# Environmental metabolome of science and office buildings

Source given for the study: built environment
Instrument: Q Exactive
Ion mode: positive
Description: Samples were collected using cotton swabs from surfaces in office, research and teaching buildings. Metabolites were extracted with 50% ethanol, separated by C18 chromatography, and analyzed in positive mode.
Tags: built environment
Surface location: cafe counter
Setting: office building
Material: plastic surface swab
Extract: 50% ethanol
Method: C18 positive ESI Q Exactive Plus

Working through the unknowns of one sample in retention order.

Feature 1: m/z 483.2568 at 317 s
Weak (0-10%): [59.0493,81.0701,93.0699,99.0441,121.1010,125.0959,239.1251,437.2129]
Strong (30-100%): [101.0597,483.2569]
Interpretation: C23H40NaO9+; most likely C23H40O9 as [M+Na]+. No structure assigned. Estimated probability 0.79.
Peaks:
- 59.0493 = C3H7O+
- 81.0701 = C6H9+
- 93.0699 = C7H9+
- 99.0441 = C5H7O2+
- 101.0597 = C5H9O2+
- 121.1010 = C9H13+
- 125.0959 = C8H13O+
- 239.1251 = C11H20NaO4+
- 437.2129 = C21H34NaO8+
- 483.2569 = C23H40NaO9+ (precursor)

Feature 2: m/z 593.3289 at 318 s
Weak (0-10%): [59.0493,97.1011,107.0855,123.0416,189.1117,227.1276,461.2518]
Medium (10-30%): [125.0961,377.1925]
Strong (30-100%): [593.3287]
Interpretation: Tentative composition C30H50NaO10+. Estimated probability 0.60.
Peaks:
- 59.0493 = C3H7O+
- 97.1011 = C7H13+
- 107.0855 = C8H11+
- 123.0416 = C5H8NaO2+
- 125.0961 = C8H13O+
- 189.1117 = C9H17O4+
- 227.1276 = C12H19O4+
- 377.1925 = C19H30NaO6+
- 461.2518 = C24H38NaO7+
- 593.3287 = C30H50NaO10+ (precursor)

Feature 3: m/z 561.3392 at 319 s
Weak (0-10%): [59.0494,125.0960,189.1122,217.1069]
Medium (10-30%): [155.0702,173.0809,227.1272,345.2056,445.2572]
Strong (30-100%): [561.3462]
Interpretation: By mass alone: 173.0809 C8H13O4+, 155.0702 C8H11O3+, 125.0960 C8H13O+, 59.0494 C3H7O+. Tentative formulas, best first: C30H50NaO8+, score 0.45.

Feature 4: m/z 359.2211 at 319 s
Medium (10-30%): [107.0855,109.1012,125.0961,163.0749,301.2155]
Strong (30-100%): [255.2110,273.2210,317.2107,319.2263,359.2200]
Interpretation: Ion formula C22H31O4+; adduct and structure open. This scan alone may not settle the call. Estimated probability 0.95.
Peaks:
- 107.0855 = C8H11+
- 109.1012 = C8H13+
- 125.0961 = C8H13O+
- 163.0749 = C10H11O2+
- 255.2110 = C19H27+
- 273.2210 = C19H29O+
- 301.2155 = C20H29O2+
- 317.2107 = C20H29O3+
- 359.2200 = C22H31O4+ (precursor)

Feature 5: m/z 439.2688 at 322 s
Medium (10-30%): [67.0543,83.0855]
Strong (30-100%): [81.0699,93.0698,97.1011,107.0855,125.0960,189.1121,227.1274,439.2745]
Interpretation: Tentative formulas, best first: C24H39O7+, score 0.88. Under C24H39O7+: main product ions: 227.1274 C12H19O4+, 189.1121 C9H17O4+, 125.0960 C8H13O+, 107.0855 C8H11+, 97.1011 C7H13+, 93.0698 C7H9+, 83.0855 C6H11+, 81.0699 C6H9+, 67.0543 C5H7+.

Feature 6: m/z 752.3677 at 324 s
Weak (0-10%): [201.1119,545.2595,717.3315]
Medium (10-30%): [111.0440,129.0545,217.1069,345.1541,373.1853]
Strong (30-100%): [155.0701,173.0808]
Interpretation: C34H58NO17+; most likely C34H54O17 as [M+NH4]+. No structure assigned. Estimated probability 0.85.
Peaks:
- 111.0440 = C6H7O2+
- 129.0545 = C6H9O3+
- 155.0701 = C8H11O3+
- 173.0808 = C8H13O4+
- 201.1119 = C10H17O4+
- 217.1069 = C10H17O5+
- 345.1541 = C16H25O8+
- 373.1853 = C18H29O8+
- 545.2595 = C26H41O12+
- 717.3315 = C34H53O16+

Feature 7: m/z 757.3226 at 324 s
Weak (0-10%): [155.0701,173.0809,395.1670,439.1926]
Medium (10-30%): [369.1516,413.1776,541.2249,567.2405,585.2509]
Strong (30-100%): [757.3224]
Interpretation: C34H54NaO17+; most likely C34H54O17 as [M+Na]+. No structure assigned. Another ion of the same compound would help confirm this. Estimated probability 0.71.
Peaks:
- 155.0701 = C8H11O3+
- 173.0809 = C8H13O4+
- 369.1516 = C16H26NaO8+
- 395.1670 = C18H28NaO8+
- 413.1776 = C18H30NaO9+
- 439.1926 = C20H32NaO9+
- 541.2249 = C24H38NaO12+
- 567.2405 = C26H40NaO12+
- 585.2509 = C26H42NaO13+
- 757.3224 = C34H54NaO17+ (precursor)

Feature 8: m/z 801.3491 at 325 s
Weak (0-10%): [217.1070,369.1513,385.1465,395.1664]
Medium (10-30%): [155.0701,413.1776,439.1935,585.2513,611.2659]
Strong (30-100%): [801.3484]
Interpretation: By mass alone: 155.0701 C8H11O3+.

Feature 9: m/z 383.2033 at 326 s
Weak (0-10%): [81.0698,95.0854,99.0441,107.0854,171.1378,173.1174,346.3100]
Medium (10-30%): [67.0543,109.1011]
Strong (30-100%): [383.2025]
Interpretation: Tentative composition C18H32NaO7+. Another ion of the same compound would help confirm this. Estimated probability 0.88.
Peaks:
- 67.0543 = C5H7+
- 81.0698 = C6H9+
- 95.0854 = C7H11+
- 99.0441 = C5H7O2+
- 107.0854 = C8H11+
- 109.1011 = C8H13+
- 171.1378 = C10H19O2+
- 173.1174 = C9H17O3+
- 383.2025 = C18H32NaO7+ (precursor)

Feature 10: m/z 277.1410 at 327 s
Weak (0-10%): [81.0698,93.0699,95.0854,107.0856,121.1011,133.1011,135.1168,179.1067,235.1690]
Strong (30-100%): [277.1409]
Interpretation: C14H22NaO4+; most likely C14H22O4 as [M+Na]+. No structure assigned. Estimated probability 0.79.
Peaks:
- 81.0698 = C6H9+
- 93.0699 = C7H9+
- 95.0854 = C7H11+
- 107.0856 = C8H11+
- 121.1011 = C9H13+
- 133.1011 = C10H13+
- 135.1168 = C10H15+
- 179.1067 = C11H15O2+
- 277.1409 = C14H22NaO4+ (precursor)

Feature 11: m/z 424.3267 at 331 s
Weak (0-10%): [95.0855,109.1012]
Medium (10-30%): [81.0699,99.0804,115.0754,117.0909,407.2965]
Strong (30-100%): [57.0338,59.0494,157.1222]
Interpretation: C21H46NO7+; most likely C21H42O7 as [M+NH4]+. No structure assigned. Estimated probability 0.90.
Candidates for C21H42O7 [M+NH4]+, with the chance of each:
- C=CCOCC(C)OCC(C)OCC(C)OCC(C)OCC(C)OCC(C)O (43%)
- 1,5,9,13,17,21,25-heptaoxacyclooctacosane, C1COCCCOCCCOCCCOCCCOCCCOCCCOC1 (8%)
- something else (49%)
Peaks:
- 57.0338 = C3H5O+
- 59.0494 = C3H7O+
- 81.0699 = C6H9+
- 95.0855 = C7H11+
- 99.0804 = C6H11O+
- 109.1012 = C8H13+
- 115.0754 = C6H11O2+
- 117.0909 = C6H13O2+
- 157.1222 = C9H17O2+

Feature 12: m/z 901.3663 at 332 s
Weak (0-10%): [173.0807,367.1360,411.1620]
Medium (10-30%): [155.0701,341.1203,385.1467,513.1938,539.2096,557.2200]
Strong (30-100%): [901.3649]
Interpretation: By mass alone: 173.0807 C8H13O4+, 155.0701 C8H11O3+.

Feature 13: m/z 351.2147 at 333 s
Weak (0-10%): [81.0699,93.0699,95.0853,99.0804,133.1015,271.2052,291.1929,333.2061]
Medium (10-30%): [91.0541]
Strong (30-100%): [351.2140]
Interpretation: Tentative composition C18H32NaO5+. Another ion of the same compound would help confirm this. Estimated probability 0.71.
Peaks:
- 81.0699 = C6H9+
- 91.0541 = C7H7+
- 93.0699 = C7H9+
- 95.0853 = C7H11+
- 99.0804 = C6H11O+
- 133.1015 = C10H13+
- 291.1929 = C16H28NaO3+
- 351.2140 = C18H32NaO5+ (precursor)

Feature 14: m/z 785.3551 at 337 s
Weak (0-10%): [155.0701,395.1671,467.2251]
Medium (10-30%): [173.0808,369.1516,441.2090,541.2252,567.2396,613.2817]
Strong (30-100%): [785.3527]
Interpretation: C36H58NaO17+; most likely C36H58O17 as [M+Na]+. No structure assigned. Another ion of the same compound would help confirm this. Estimated probability 0.73.
Peaks:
- 155.0701 = C8H11O3+
- 173.0808 = C8H13O4+
- 369.1516 = C16H26NaO8+
- 395.1671 = C18H28NaO8+
- 441.2090 = C20H34NaO9+
- 467.2251 = C22H36NaO9+
- 541.2252 = C24H38NaO12+
- 567.2396 = C26H40NaO12+
- 613.2817 = C28H46NaO13+
- 785.3527 = C36H58NaO17+ (precursor)

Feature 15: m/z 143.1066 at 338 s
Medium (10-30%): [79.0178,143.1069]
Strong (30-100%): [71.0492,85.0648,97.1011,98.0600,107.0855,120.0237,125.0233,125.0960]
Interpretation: Neutral losses: H2O to 125.0960, 2 H2O to 107.0855, CH2O2 to 97.1011. By mass alone: 125.0960 C8H13O+, 98.0600 C5H8NO+, 97.1011 C7H13+, 85.0648 C5H9O+, 71.0492 C4H7O+.

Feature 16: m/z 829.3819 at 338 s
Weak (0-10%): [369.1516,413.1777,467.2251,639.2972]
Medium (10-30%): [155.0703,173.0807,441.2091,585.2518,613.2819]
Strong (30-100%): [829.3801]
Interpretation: By mass alone: 173.0807 C8H13O4+, 155.0703 C8H11O3+.

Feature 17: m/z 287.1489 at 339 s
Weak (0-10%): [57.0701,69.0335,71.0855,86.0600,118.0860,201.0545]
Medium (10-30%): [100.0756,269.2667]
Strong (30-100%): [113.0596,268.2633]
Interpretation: Tentative composition C14H23O6+. Much of the strong signal is not assigned to this ion.

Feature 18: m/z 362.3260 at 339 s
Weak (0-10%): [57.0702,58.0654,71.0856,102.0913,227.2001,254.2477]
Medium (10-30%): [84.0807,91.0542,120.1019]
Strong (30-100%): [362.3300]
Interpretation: Tentative formulas, best first: C20H44NO4+, score 0.69. Under C20H44NO4+: peaks explained: 91.0542 C7H7+, 71.0856 C5H11+, 57.0702 C4H9+.

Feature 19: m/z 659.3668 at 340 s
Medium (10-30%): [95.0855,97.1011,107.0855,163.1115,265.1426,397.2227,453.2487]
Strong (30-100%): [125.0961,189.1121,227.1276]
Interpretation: By mass alone: 163.1115 C11H15O+, 125.0961 C8H13O+, 107.0855 C8H11+, 97.1011 C7H13+, 95.0855 C7H11+. Tentative formulas, best first: C32H56N2O10P+, score 0.36.

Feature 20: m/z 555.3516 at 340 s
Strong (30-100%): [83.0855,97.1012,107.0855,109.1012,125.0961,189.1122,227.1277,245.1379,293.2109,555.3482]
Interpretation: By mass alone: 125.0961 C8H13O+, 109.1012 C8H13+, 107.0855 C8H11+, 97.1012 C7H13+, 83.0855 C6H11+. Tentative formulas, best first: C30H51O9+, score 0.41.

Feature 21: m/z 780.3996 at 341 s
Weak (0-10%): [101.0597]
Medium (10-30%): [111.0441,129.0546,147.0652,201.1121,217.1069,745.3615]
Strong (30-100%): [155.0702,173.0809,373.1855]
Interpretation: C36H62NO17+; most likely C36H58O17 as [M+NH4]+. No structure assigned. Estimated probability 0.81.
Peaks:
- 101.0597 = C5H9O2+
- 111.0441 = C6H7O2+
- 129.0546 = C6H9O3+
- 147.0652 = C6H11O4+
- 155.0702 = C8H11O3+
- 173.0809 = C8H13O4+
- 201.1121 = C10H17O4+
- 217.1069 = C10H17O5+
- 373.1855 = C18H29O8+
- 745.3615 = C36H57O16+

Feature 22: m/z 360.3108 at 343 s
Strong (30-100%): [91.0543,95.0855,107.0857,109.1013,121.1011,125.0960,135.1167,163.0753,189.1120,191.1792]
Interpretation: Tentative composition C20H42NO4+. Estimated probability 0.59.
Peaks:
- 91.0543 = C7H7+
- 95.0855 = C7H11+
- 107.0857 = C8H11+
- 109.1013 = C8H13+
- 121.1011 = C9H13+
- 125.0960 = C8H13O+
- 135.1167 = C10H15+
- 189.1120 = C9H17O4+
- 191.1792 = C14H23+

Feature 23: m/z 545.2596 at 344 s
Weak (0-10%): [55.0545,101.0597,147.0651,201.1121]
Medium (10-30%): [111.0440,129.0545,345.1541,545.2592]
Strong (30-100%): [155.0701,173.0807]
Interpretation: Tentative composition C26H41O12+. Estimated probability 0.60.
Peaks:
- 55.0545 = C4H7+
- 101.0597 = C5H9O2+
- 111.0440 = C6H7O2+
- 129.0545 = C6H9O3+
- 147.0651 = C6H11O4+
- 155.0701 = C8H11O3+
- 173.0807 = C8H13O4+
- 201.1121 = C10H17O4+
- 345.1541 = C16H25O8+
- 545.2592 = C26H41O12+ (precursor)

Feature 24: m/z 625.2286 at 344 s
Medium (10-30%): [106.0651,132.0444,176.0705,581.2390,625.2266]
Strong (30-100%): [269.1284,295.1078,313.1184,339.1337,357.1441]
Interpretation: Tentative composition C34H33N4O8+. Estimated probability 0.70.
Peaks:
- 106.0651 = C7H8N+
- 132.0444 = C8H6NO+
- 176.0705 = C10H10NO2+
- 269.1284 = C16H17N2O2+
- 295.1078 = C17H15N2O3+
- 313.1184 = C17H17N2O4+
- 339.1337 = C19H19N2O4+
- 357.1441 = C19H21N2O5+
- 581.2390 = C33H33N4O6+
- 625.2266 = C34H33N4O8+ (precursor)

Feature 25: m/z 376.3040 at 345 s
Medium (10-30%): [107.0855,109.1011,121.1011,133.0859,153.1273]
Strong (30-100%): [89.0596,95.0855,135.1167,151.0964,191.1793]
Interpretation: C20H42NO5+; most likely C20H38O5 as [M+NH4]+. No structure assigned. Estimated probability 0.89.
Peaks:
- 95.0855 = C7H11+
- 107.0855 = C8H11+
- 109.1011 = C8H13+
- 121.1011 = C9H13+
- 135.1167 = C10H15+
- 151.0964 = C6H15O4+
- 153.1273 = C10H17O+
- 191.1793 = C14H23+

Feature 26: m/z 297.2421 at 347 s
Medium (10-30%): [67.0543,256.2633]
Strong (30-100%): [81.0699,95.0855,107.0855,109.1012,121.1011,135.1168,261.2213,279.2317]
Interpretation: A weak lead: FA 18:2;O, C18H32O3, [M+H]+. Estimated probability 0.54.
Peaks:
- 67.0543 = C5H7+
- 81.0699 = C6H9+
- 95.0855 = C7H11+
- 107.0855 = C8H11+
- 109.1012 = C8H13+
- 121.1011 = C9H13+
- 135.1168 = C10H15+
- 261.2213 = C18H29O+
- 279.2317 = C18H31O2+

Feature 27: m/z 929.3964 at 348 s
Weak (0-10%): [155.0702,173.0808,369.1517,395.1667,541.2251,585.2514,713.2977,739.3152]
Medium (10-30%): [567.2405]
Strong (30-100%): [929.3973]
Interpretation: By mass alone: 173.0808 C8H13O4+, 155.0702 C8H11O3+.

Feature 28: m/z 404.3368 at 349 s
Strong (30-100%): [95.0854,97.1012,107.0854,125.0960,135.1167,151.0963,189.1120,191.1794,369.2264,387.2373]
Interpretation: By mass alone: 151.0963 C6H15O4+, 135.1167 C10H15+, 125.0960 C8H13O+, 107.0854 C8H11+, 97.1012 C7H13+, 95.0854 C7H11+.

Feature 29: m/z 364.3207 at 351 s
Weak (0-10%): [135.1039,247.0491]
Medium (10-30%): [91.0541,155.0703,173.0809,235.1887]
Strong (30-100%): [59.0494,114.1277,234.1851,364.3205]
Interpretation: Tentative composition C23H42NO2+. Estimated probability 0.58.
Peaks:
- 59.0494 = C3H7O+
- 91.0541 = C7H7+
- 114.1277 = C7H16N+
- 234.1851 = C15H24NO+
- 364.3205 = C23H42NO2+ (precursor)

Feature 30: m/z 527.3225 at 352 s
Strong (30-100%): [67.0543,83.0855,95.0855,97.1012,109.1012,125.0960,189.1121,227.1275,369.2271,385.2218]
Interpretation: Tentative formulas, best first: C28H47O9+, score 0.52; C29H43N4O5+, score 0.31. Under C28H47O9+: fragments: 385.2218 C20H33O7+, 369.2271 C20H33O6+, 227.1275 C12H19O4+, 189.1121 C9H17O4+, 125.0960 C8H13O+, 109.1012 C8H13+, 97.1012 C7H13+, 95.0855 C7H11+, 83.0855 C6H11+, 67.0543 C5H7+.
